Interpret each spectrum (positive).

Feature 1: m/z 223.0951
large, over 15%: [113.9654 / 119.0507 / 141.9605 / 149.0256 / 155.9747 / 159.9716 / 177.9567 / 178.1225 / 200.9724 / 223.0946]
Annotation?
C10H16NaO4+; most likely C10H16O4 as [M+Na]+. No structure assigned. Much of the strong signal is not assigned to this ion. Observed at 3.2 min.

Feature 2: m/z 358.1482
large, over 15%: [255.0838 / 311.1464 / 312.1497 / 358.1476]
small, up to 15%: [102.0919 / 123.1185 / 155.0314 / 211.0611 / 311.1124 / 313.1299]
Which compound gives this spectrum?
Fragments with one fitting formula: 102.0919 C5H12NO+. Candidate ion formulas, none certain: C20H24NO3S+, score 0.10. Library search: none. Observed at 3.2 min.

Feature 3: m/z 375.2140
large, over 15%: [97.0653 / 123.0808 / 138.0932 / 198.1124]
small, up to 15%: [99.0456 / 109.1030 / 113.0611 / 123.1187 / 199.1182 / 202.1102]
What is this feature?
Fragments with one fitting formula: 123.0808 C8H11O+, 97.0653 C6H9O+. No confident formula. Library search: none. Observed at 3.2 min.

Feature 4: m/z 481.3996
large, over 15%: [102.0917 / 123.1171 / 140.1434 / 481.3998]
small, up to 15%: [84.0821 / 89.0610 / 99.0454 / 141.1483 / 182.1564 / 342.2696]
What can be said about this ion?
C28H53N2O4+; most likely C28H52N2O4 as [M+H]+. No structure assigned. Observed at 3.2 min.
Possible structures for C28H52N2O4 [M+H]+ (probability): Bis(2,2,6,6-tetramethyl-4-piperidyl)sebacate, CC1(C)CC(OC(=O)CCCCCCCCC(=O)OC2CC(C)(C)NC(C)(C)C2)CC(C)(C)N1 21% | CC1(C)CC(OC(=O)CCCCCCC(CC(=O)O)C2CC(C)(C)NC(C)(C)C2)CC(C)(C)N1 4% | CCCCCCCC(C(=O)OC1CC(C)(C)NC(C)(C)C1)C(=O)OC1CC(C)(C)NC(C)(C)C1 4% | bis(2,2,5,6-tetramethylpiperidin-4-yl) decanedioate, CC1NC(C)(C)CC(OC(=O)CCCCCCCCC(=O)OC2CC(C)(C)NC(C)C2C)C1C 4% | CC1(C)CC(OC(=O)CCCCCCCCC2OOC23CC(C)(C)NC(C)(C)C3)CC(C)(C)N1 3% | none of these 64%
Fragment ions: 481.3998 precursor | 140.1434 C9H18N+ | 102.0917 C5H12NO+

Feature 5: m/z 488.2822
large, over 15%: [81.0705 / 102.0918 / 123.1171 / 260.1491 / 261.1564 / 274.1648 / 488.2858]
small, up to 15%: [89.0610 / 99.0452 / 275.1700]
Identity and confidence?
Fragments with one fitting formula: 102.0918 C5H12NO+, 81.0705 C6H9+. No confident formula. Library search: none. Observed at 3.2 min.

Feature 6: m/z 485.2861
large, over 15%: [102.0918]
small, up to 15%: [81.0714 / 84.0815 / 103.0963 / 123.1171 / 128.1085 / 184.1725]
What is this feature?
Fragments with one fitting formula: 102.0918 C5H12NO+, 84.0815 C5H10N+. Candidate ion formulas, none certain: C24H41N2O8+, score 0.32. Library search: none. Observed at 3.2 min.

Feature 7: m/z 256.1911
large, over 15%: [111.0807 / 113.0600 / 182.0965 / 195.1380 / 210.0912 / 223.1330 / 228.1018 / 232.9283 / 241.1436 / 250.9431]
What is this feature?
C14H26NO3+; most likely C14H22O3 as [M+NH4]+. No structure assigned. Much of the strong signal is not assigned to this ion. Observed at 3.3 min.

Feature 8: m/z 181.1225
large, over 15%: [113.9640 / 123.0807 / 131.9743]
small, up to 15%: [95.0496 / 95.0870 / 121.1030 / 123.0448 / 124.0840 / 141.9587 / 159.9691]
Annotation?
The ion is C11H17O2+. A better scan would help confirm this. Much of the strong signal is not assigned to this ion. Observed at 3.3 min.

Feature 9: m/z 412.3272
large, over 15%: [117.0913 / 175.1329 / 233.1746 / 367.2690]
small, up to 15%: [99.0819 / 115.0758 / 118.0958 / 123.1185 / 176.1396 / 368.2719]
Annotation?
Neutral losses: C2H7N to 367.2690. Fragments with one fitting formula: 117.0913 C6H13O2+, 115.0758 C6H11O2+. No confident formula. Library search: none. Observed at 3.3 min.

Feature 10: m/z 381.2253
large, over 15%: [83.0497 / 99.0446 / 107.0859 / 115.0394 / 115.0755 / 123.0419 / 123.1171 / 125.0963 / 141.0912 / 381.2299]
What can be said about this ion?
Fragments with one fitting formula: 141.0912 C8H13O2+, 125.0963 C8H13O+, 115.0755 C6H11O2+, 115.0394 C5H7O3+, 107.0859 C8H11+, 99.0446 C5H7O2+, 83.0497 C5H7O+. Candidate ion formulas, none certain: C19H34NaO6+, score 0.13. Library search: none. Observed at 3.3 min.

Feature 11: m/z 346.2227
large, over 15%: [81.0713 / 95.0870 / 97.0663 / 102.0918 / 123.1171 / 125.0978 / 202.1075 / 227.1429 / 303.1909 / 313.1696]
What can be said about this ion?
Best ion formula, uncertain: C17H32NO6+. Observed at 3.3 min.

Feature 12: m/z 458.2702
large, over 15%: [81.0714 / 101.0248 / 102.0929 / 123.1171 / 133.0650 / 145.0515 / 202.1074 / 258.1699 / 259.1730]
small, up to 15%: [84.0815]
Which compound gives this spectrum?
Fragments with one fitting formula: 145.0515 C7H5N4+, 84.0815 C5H10N+. No confident formula. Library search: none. Observed at 3.3 min.

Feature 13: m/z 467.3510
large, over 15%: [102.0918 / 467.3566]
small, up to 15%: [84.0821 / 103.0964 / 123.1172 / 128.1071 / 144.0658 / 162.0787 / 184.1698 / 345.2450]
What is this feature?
Fragments with one fitting formula: 144.0658 C6H10NO3+, 128.1071 C7H14NO+, 102.0918 C5H12NO+. No confident formula. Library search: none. Observed at 3.3 min.

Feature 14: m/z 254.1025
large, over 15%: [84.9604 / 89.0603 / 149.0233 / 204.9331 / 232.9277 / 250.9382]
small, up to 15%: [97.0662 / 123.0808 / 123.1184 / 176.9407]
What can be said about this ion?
C12H16NO5+; most likely C12H12O5 as [M+NH4]+. No structure assigned. Much of the strong signal is not assigned to this ion. Observed at 3.3 min.

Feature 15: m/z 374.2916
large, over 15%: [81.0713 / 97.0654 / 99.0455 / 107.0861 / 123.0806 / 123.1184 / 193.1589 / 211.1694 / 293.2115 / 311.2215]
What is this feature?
Best ion formula, uncertain: C20H40NO5+. A better scan would help confirm this. Observed at 3.3 min.
Fragment ions: 311.2215 C18H31O4+ | 293.2115 C18H29O3+ | 211.1694 C13H23O2+ | 193.1589 C13H21O+ | 123.0806 C8H11O+ | 107.0861 C8H11+ | 97.0654 C6H9O+

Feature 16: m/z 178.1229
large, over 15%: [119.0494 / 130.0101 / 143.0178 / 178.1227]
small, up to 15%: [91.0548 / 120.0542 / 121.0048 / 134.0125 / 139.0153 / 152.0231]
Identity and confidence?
Best ion formula, uncertain: C11H16NO+. Observed at 3.3 min.

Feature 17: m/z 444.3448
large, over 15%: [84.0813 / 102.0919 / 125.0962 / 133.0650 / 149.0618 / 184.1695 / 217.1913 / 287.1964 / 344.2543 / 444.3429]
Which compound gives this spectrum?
Fragments with one fitting formula: 125.0962 C8H13O+, 102.0919 C5H12NO+, 84.0813 C5H10N+. Commonly read as 84.0813 (lysine or pipecolate immonium), though other structures fit. No confident formula. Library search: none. Observed at 3.3 min.

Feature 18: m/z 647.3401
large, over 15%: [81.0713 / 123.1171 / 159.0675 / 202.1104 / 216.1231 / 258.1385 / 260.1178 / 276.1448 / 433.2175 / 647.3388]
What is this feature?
No confident formula. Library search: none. Observed at 3.3 min.

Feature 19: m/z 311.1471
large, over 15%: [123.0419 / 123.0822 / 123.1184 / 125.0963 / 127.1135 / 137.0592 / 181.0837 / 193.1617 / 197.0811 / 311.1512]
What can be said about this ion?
Best ion formula, uncertain: C14H24NaO6+. Observed at 3.4 min.
Fragment ions: 197.0811 C10H13O4+ | 181.0837 C8H14NaO3+ | 137.0592 C8H9O2+ | 125.0963 C8H13O+ | 123.0419 C5H8NaO2+

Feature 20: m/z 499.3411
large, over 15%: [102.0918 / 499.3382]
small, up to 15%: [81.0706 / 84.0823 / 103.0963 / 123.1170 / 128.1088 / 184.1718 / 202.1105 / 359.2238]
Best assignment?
Fragments with one fitting formula: 102.0918 C5H12NO+, 81.0706 C6H9+. No confident formula. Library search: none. Observed at 3.4 min.

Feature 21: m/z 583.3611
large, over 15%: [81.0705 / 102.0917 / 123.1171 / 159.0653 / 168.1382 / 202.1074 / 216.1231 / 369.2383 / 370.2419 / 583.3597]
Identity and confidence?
Fragments with one fitting formula: 102.0917 C5H12NO+, 81.0705 C6H9+. No confident formula. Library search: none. Observed at 3.4 min.

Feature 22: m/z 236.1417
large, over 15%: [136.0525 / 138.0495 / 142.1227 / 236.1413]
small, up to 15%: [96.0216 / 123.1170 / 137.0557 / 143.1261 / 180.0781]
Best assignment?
Fragments with one fitting formula: 142.1227 C8H16NO+. No confident formula. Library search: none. Observed at 3.4 min.

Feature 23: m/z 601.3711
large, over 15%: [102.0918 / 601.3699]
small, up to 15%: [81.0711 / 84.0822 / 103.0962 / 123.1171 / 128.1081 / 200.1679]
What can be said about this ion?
Fragments with one fitting formula: 102.0918 C5H12NO+. No confident formula. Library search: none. Observed at 3.4 min.

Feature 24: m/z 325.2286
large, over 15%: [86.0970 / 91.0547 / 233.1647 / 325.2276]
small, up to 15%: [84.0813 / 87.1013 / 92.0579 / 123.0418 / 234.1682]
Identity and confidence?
Likely Denatonium, CC[N+](CC)(CC(=O)Nc1c(C)cccc1C)Cc1ccccc1 (C21H29N2O, [M]+). Class: Carboxylic acids and derivatives. Observed at 3.5 min.
Possible structures for C21H29N2O [M]+ (probability): Denatonium, CC[N+](CC)(CC(=O)Nc1c(C)cccc1C)Cc1ccccc1 90% | none of these 10%
Fragment ions: 325.2276 precursor | 233.1647 C14H21N2O+ | 91.0547 C7H7+ benzyl/tropylium | 86.0970 C5H12N+ | 84.0813 C5H10N+

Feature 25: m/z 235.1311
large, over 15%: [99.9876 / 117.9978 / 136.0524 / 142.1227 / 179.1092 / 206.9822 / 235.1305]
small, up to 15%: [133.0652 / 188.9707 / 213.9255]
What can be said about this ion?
The ion is C12H20NaO3+. Another ion of the same compound would help confirm this. Much of the strong signal is not assigned to this ion. Observed at 3.5 min.

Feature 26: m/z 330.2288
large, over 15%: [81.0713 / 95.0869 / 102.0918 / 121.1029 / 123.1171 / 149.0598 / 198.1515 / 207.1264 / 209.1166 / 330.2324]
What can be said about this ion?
The ion is C17H32NO5+. A better scan would help confirm this. Observed at 3.5 min.
Fragment ions: 149.0598 C9H9O2+

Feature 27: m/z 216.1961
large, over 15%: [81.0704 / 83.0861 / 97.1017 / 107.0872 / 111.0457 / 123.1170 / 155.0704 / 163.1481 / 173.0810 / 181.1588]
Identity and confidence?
The ion is C12H26NO2+. A better scan would help confirm this. Observed at 3.5 min.

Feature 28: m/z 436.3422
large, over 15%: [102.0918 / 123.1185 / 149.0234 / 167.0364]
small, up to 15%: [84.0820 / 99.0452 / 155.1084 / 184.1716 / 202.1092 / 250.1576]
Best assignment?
The ion is C26H46NO4+. Class: Benzene and substituted derivatives. A better scan would help confirm this. Observed at 3.5 min.
Fragment ions: 149.0234 C8H5O3+ | 99.0452 C5H7O2+

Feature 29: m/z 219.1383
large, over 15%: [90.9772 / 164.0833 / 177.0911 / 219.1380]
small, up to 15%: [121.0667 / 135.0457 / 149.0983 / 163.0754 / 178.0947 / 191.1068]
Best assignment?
C14H19O2+; most likely C14H18O2 as [M+H]+. No structure assigned. Observed at 3.5 min.
Possible structures for C14H18O2 [M+H]+ (probability): 2,2,7,7-tetramethyl-3,6-dihydrofuro[3,2-g][1]benzofuran, CC1(C)Cc2ccc3c(c2O1)OC(C)(C)C3 22% | 2,2-dimethyl-7-(2-methylprop-2-enoxy)-3H-1-benzofuran, C=C(C)COc1cccc2c1OC(C)(C)C2 16% | 3,8-dimethyl-2,3,4,7,8,9-hexahydropyrano[2,3-g]chromene, CC1COc2cc3c(cc2C1)OCC(C)C3 6% | none of these 56%
Fragment ions: 219.1380 precursor | 191.1068 C12H15O2+ | 177.0911 C11H13O2+ | 164.0833 C10H12O2+• | 163.0754 C10H11O2+

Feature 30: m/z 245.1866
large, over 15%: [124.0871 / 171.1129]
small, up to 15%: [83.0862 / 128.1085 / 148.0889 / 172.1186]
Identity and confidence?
Fragments with one fitting formula: 171.1129 C8H15N2O2+, 83.0862 C6H11+. No confident formula. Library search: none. Observed at 3.5 min.

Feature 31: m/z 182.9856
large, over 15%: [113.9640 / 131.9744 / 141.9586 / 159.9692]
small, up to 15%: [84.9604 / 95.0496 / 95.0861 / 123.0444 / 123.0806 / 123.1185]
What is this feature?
Reads as iron adduct ion (FeC5H7N2O2+). A better scan would help confirm this. Observed at 3.5 min.

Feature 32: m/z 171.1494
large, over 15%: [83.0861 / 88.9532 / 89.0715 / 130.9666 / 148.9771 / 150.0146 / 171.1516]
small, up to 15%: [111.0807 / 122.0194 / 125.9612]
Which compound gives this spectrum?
Fragments with one fitting formula: 111.0807 C7H11O+, 89.0715 C3H9N2O+, 83.0861 C6H11+. No confident formula. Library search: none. Observed at 3.5 min.

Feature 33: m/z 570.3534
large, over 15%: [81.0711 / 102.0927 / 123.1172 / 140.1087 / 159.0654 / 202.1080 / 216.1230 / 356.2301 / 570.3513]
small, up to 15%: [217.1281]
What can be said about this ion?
Fragments with one fitting formula: 159.0654 C7H11O4+. No confident formula. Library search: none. Observed at 3.5 min.

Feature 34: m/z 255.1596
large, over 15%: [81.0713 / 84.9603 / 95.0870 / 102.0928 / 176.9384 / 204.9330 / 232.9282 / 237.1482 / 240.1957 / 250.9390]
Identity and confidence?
The ion is C14H23O4+. A better scan would help confirm this. Much of the strong signal is not assigned to this ion. Observed at 3.5 min.

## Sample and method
Listed for the study as a whole: Homo sapiens, environmental samples
Acquired on: Orbitrap (Q-Exactive)
Study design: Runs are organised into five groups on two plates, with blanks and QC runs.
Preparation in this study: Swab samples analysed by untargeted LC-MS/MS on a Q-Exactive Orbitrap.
Material: swab
